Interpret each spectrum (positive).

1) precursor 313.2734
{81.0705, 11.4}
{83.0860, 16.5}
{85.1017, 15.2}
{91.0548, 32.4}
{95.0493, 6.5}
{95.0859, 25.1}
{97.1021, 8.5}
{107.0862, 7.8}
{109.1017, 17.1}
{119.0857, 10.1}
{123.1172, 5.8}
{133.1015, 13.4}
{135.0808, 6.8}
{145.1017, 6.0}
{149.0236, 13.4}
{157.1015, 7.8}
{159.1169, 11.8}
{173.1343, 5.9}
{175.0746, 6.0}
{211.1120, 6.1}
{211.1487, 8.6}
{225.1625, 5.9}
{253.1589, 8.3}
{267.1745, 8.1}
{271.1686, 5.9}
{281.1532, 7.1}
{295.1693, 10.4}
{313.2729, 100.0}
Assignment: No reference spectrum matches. Formula candidates: C19H37O3+, score 0.71. Assuming C19H37O3+: assigned ions: 159.1169 C12H15+, 145.1017 C11H13+, 135.0808 C9H11O+, 133.1015 C10H13+, 123.1172 C9H15+, 119.0857 C9H11+, 109.1017 C8H13+, 107.0862 C8H11+, 97.1021 C7H13+, 95.0859 C7H11+, 95.0493 C6H7O+, 91.0548 C7H7+, 85.1017 C6H13+, 83.0860 C6H11+, 81.0705 C6H9+. tR 716 s.

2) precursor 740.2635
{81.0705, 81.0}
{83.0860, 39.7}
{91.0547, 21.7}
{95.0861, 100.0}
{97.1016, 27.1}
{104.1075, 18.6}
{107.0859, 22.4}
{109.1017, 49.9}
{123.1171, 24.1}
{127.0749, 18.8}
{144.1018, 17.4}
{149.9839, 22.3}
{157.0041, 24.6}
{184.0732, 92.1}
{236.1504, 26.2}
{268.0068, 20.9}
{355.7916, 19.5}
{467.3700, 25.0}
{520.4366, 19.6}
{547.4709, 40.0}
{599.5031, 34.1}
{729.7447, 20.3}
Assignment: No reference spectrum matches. Formula: undetermined. By mass alone: 123.1171 C9H15+, 109.1017 C8H13+, 107.0859 C8H11+, 104.1075 C5H14NO+, 97.1016 C7H13+, 95.0861 C7H11+, 91.0547 C7H7+, 83.0860 C6H11+, 81.0705 C6H9+. tR 912 s.

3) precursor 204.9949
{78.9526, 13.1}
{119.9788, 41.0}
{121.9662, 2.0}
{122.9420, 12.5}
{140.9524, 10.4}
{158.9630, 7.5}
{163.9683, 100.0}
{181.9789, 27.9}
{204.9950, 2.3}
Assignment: Likely inorganic or metal-containing ion. Estimated probability 0.80. tR 908 s.

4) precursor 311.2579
{78.0026, 6.5}
{78.0068, 6.9}
{78.0107, 6.3}
{79.0549, 6.6} C6H7+
{81.0706, 12.3} C6H9+
{83.0862, 28.6} C6H11+
{91.0544, 6.4} C7H7+
{93.0703, 9.5} C7H9+
{95.0860, 15.6} C7H11+
{97.1018, 26.0} C7H13+
{107.0858, 11.8} C8H11+
{109.1016, 14.7} C8H13+
{111.0812, 7.0} C7H11O+
{111.1172, 6.3} C8H15+
{119.0856, 7.4} C9H11+ (C10H24O3 lost)
{121.1014, 10.0} C9H13+ (C10H22O3 lost)
{125.0965, 5.5} C8H13O+ (C11H22O2 lost)
{131.0849, 4.6}
{135.0803, 5.4} C9H11O+ (C10H24O2 lost)
{135.1169, 8.7} C10H15+ (C9H20O3 lost)
{149.0963, 6.2} C10H13O+ (C9H22O2 lost)
{173.0975, 5.1}
{173.1311, 6.1}
{238.1148, 5.3}
{251.1430, 9.6}
{265.1569, 7.2}
{275.2006, 7.7}
{311.2581, 100.0} precursor
Assignment: Ion formula C19H35O3+; adduct and structure open. Estimated probability 1.00. tR 719 s.

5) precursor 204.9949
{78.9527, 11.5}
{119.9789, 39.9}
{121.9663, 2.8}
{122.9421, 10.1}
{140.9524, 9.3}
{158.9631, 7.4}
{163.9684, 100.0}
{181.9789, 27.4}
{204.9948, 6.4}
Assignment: Likely inorganic or metal-containing ion. Estimated probability 0.80. tR 721 s.

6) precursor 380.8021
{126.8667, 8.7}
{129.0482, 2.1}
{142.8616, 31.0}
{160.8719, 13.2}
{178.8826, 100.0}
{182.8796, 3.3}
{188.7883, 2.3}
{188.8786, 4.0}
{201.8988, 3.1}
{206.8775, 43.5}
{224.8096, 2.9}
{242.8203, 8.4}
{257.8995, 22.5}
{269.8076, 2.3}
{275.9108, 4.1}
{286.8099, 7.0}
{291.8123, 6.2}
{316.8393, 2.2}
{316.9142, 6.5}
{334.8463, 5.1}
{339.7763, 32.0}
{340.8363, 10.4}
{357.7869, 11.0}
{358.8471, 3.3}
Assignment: Likely inorganic or metal-containing ion. Estimated probability 0.80. tR 916 s.

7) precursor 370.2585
{153.0550, 2.7}
{155.1062, 2.3}
{181.0503, 2.2}
{191.1071, 3.2}
{203.0464, 2.0}
{209.1172, 65.8} C12H17O3+ (C8H19NO2 lost)
{237.1121, 100.0}
{251.1277, 2.3}
{269.1383, 30.7} C14H21O5+ (C6H15N lost)
{293.1750, 26.2} C17H25O4+ (C3H11NO lost)
{321.2063, 2.6}
{325.2010, 42.8} C18H29O5+ (C2H7N lost)
Assignment: Tentative composition C20H36NO5+. Estimated probability 0.58. tR 720 s.

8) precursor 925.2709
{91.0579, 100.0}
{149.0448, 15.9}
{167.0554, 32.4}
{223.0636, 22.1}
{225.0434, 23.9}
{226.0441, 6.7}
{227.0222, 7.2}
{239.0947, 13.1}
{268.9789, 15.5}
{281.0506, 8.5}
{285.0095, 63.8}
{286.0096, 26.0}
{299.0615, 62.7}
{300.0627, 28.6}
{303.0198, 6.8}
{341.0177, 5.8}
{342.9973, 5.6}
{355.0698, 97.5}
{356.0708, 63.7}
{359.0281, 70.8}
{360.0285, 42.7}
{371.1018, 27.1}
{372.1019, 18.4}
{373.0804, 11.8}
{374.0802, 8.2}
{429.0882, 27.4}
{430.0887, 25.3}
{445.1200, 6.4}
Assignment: Likely siloxane background ion. Estimated probability 0.95. tR 913 s.

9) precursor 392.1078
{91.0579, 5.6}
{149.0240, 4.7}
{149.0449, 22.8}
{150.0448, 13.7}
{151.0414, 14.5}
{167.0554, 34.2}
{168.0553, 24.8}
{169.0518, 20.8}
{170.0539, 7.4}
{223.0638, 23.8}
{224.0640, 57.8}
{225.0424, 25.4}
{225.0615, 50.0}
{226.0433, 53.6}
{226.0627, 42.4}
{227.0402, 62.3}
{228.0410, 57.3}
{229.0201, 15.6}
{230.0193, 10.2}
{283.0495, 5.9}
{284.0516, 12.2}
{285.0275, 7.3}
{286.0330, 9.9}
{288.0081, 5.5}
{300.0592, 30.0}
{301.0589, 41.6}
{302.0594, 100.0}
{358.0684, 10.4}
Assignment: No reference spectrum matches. Formula: undetermined. By mass alone: 169.0518 C9H5N4+, 149.0449 C5H9O5+. tR 745 s.

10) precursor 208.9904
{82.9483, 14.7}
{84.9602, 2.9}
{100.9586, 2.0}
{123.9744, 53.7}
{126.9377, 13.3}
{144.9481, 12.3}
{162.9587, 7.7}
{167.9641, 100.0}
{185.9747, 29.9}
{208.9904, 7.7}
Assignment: Likely inorganic or metal-containing ion. Estimated probability 0.80. tR 832 s.

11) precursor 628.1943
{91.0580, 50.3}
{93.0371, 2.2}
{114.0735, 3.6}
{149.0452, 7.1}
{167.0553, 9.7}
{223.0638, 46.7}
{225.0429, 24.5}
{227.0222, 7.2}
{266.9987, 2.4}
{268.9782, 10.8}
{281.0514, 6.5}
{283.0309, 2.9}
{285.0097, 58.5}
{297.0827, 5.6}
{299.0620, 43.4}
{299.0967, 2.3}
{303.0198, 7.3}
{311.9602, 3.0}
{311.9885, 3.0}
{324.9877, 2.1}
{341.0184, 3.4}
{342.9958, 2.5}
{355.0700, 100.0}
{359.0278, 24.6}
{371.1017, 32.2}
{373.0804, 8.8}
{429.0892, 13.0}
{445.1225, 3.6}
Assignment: Likely siloxane background ion. Estimated probability 0.95. tR 809 s.

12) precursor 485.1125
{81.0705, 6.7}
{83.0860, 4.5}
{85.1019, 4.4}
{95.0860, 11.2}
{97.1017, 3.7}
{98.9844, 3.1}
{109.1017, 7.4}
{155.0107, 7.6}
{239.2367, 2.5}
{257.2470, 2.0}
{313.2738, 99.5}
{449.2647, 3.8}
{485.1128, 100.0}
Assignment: Tentative composition C23H21F3N2NaO3S+. This ion alone may not settle the call. tR 763 s.

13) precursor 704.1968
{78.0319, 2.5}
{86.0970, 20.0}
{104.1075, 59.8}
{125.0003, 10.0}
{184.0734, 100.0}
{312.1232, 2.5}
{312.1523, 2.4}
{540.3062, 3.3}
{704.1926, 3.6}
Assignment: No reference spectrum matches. Formula: undetermined. By mass alone: 104.1075 C5H14NO+, 86.0970 C5H12N+. tR 711 s.

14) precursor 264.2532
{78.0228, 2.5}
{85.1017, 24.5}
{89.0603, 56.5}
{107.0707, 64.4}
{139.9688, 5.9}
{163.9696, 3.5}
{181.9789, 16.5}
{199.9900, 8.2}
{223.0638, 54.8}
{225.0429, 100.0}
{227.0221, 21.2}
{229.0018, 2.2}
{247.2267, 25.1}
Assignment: C14H34NO3+; most likely C14H30O3 as [M+NH4]+. No structure assigned. Some main peaks are unassigned, so the spectrum may be mixed. tR 734 s.

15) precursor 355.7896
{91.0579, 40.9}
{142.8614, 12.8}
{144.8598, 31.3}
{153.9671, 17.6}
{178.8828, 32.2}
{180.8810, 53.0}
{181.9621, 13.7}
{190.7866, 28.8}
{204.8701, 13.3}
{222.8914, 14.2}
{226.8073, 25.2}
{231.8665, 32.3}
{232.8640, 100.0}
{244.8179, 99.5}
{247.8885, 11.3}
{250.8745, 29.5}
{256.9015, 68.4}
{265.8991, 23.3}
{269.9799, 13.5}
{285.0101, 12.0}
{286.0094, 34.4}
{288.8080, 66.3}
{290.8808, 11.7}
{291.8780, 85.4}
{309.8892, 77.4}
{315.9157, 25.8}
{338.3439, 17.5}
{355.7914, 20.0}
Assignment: Likely inorganic or metal-containing ion. Estimated probability 0.80. tR 913 s.

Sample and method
Source given for the study: environmental samples
Acquired on: Q Exactive
Preparation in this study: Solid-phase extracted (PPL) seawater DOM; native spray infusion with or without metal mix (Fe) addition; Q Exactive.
Sample: material: surface seawater DOM (PPL extract); setting: California Current Ecosystem surface seawater; method: native electrospray, Q Exactive; treatment: metal mix added
Dataset: CCE 2017 Functional Metabolomics II (Native Spray - Metal Addition)
Keywords: DOM, Native ESI, Functional Metabolomics
